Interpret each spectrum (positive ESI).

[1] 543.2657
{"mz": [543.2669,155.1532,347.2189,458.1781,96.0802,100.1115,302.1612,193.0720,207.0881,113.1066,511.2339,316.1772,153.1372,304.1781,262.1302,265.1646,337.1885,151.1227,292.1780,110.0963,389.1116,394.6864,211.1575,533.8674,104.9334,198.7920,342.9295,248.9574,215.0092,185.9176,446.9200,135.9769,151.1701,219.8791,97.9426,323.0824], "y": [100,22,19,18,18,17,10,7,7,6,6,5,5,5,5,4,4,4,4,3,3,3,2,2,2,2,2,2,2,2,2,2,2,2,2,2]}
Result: Small ions: 155.1532 C9H19N2+, 153.1372 C9H17N2+, 151.1227 C9H15N2+, 113.1066 C6H13N2+, 110.0963 C7H12N+, 100.1115 C6H14N+, 96.0802 C6H10N+. No confident formula. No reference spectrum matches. Elutes at 234 s.

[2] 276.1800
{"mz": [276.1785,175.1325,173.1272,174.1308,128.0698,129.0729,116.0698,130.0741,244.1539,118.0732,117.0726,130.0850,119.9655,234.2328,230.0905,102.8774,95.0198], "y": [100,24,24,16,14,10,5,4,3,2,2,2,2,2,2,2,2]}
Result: Neutral losses: CH4O to 244.1539. Small ions: 128.0698 C6H10NO2+, 116.0698 C5H10NO2+. No confident formula. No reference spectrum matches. Elutes at 243 s.

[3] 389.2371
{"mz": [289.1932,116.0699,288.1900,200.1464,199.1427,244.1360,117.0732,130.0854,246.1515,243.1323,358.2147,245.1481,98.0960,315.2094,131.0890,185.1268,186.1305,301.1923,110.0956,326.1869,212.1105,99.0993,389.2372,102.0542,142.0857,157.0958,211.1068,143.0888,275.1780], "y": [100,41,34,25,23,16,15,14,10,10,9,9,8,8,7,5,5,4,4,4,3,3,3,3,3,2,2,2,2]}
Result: Small ions: 130.0854 C6H12NO2+, 116.0699 C5H10NO2+, 98.0960 C6H12N+. No confident formula. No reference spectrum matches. Elutes at 245 s.

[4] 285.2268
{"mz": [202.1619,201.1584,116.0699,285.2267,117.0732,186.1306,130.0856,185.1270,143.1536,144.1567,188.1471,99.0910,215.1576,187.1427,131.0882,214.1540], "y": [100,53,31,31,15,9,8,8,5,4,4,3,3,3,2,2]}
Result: Small ions: 130.0856 C6H12NO2+, 116.0699 C5H10NO2+. No confident formula. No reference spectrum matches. Elutes at 249 s.

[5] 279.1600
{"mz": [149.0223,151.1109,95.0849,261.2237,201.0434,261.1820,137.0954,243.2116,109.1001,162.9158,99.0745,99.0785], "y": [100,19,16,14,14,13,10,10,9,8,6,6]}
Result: Small ions: 151.1109 C10H15O+, 137.0954 C9H13O+, 109.1001 C8H13+, 95.0849 C7H11+. Formula candidates: C13H27O4S+, score 0.47. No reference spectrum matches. Elutes at 252 s.

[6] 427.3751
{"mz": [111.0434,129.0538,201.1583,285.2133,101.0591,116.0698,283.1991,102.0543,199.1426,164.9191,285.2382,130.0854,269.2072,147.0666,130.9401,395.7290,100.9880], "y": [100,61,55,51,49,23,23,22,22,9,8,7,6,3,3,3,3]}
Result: Small ions: 130.0854 C6H12NO2+, 129.0538 C6H9O3+, 116.0698 C5H10NO2+, 111.0434 C6H7O2+, 102.0543 C4H8NO2+, 101.0591 C5H9O2+. No confident formula. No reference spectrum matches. Elutes at 267 s.

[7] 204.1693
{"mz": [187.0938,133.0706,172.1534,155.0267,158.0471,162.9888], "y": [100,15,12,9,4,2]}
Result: Ion formula C9H22N3O2+; adduct and structure open. A better scan would help confirm this. Some main peaks are unassigned, so the spectrum may be mixed. Elutes at 271 s.

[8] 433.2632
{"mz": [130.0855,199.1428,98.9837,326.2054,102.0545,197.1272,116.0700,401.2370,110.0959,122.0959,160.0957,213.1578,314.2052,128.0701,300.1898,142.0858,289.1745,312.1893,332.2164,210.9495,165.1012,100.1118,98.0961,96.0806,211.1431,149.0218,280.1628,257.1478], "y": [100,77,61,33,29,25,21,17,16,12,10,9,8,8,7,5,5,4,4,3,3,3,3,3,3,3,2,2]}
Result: Neutral losses: CH4O to 401.2370. Small ions: 142.0858 C7H12NO2+, 130.0855 C6H12NO2+, 128.0701 C6H10NO2+, 122.0959 C8H12N+, 116.0700 C5H10NO2+, 110.0959 C7H12N+, 102.0545 C4H8NO2+. No confident formula. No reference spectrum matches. Elutes at 277 s.

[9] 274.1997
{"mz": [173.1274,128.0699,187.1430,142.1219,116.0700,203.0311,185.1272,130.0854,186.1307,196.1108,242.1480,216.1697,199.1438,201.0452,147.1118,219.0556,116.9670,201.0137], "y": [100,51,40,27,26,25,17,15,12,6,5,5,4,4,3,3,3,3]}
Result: Small ions: 142.1219 C8H16NO+, 130.0854 C6H12NO2+, 128.0699 C6H10NO2+, 116.0700 C5H10NO2+. No confident formula. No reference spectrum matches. Elutes at 293 s.

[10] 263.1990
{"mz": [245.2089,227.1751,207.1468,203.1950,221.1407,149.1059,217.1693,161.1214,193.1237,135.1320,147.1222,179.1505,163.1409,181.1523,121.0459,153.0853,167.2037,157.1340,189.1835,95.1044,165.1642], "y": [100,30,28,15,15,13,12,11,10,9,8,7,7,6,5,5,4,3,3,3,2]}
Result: Ion formula C17H27O2+; adduct and structure open. A better scan would help confirm this. Some main peaks are unassigned, so the spectrum may be mixed. Elutes at 303 s.

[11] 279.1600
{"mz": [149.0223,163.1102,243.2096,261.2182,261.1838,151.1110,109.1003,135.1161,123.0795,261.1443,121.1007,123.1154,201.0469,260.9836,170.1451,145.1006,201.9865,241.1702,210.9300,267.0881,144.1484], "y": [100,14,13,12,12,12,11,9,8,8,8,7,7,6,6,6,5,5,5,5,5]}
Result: Small ions: 151.1110 C10H15O+, 145.1006 C11H13+, 135.1161 C10H15+, 121.1007 C9H13+, 109.1003 C8H13+. Formula candidates: C13H27O4S+, score 0.30. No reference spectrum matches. Elutes at 309 s.

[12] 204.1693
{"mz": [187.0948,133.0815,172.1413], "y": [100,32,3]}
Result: Ion formula C9H22N3O2+; adduct and structure open. A better scan would help confirm this. Some main peaks are unassigned, so the spectrum may be mixed. Elutes at 325 s.

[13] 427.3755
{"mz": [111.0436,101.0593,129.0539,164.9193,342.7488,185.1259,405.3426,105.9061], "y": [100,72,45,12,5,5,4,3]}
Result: Likely formula C26H50O4 ([M+H]+, ion C26H51O4+). Class: Fatty Acyls. Elutes at 329 s.
Structure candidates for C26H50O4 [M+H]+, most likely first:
- bis(8-methylnonyl) hexanedioate, CC(C)CCCCCCCOC(=O)CCCCC(=O)OCCCCCCCC(C)C (21%)
- didecyl hexanedioate, CCCCCCCCCCOC(=O)CCCCC(=O)OCCCCCCCCCC (8%)
- bis(5-methyl-2-propan-2-ylhexyl) hexanedioate, CC(C)CCC(COC(=O)CCCCC(=O)OCC(CCC(C)C)C(C)C)C(C)C (3%)
- not listed (68%)
Peak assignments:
- 129.0539: C6H9O3+
- 111.0436: C6H7O2+
- 101.0593: C5H9O2+

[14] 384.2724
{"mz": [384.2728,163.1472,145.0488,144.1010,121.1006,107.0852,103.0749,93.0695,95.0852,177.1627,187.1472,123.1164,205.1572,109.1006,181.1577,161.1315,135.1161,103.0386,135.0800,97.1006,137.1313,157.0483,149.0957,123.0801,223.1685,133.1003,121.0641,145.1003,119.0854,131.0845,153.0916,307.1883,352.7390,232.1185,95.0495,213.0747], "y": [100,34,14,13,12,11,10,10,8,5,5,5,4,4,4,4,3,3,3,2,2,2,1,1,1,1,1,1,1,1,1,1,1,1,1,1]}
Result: Small ions: 163.1472 C12H19+, 161.1315 C12H17+, 144.1010 C7H14NO2+, 137.1313 C10H17+, 135.1161 C10H15+, 135.0800 C9H11O+, 123.1164 C9H15+, 121.1006 C9H13+, 109.1006 C8H13+, 107.0852 C8H11+, 103.0749 C5H11O2+, 103.0386 C4H7O3+, 97.1006 C7H13+, 95.0852 C7H11+, 93.0695 C7H9+. No confident formula. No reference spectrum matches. Elutes at 338 s.

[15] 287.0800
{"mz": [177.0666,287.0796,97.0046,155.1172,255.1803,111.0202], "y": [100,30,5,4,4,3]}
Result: Ion formula probably C9H21O6P2+. Elutes at 347 s.
Structure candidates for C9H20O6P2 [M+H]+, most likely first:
- CCC1(COP(C)(=O)OC)COP(C)(=O)OC1 (47%)
- not listed (53%)
Peak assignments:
- 287.0796: C9H21O6P2+ (precursor)
- 177.0666: C7H14O3P+
- 97.0046: CH6O3P+

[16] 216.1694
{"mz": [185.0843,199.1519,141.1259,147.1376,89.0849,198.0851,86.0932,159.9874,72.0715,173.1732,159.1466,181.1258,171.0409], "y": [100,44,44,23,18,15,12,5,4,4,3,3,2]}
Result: Ion formula C10H22N3O2+; adduct and structure open. A better scan would help confirm this. Some main peaks are unassigned, so the spectrum may be mixed. Elutes at 357 s.

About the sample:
Source: Mus musculus
Mass spectrometer: LTQ Orbitrap Velos
Material: lung
Method: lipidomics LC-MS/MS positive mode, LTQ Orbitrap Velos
Time: 7 days
Study: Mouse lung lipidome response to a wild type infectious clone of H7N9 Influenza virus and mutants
Tags: omics, lipidomics, H7N9
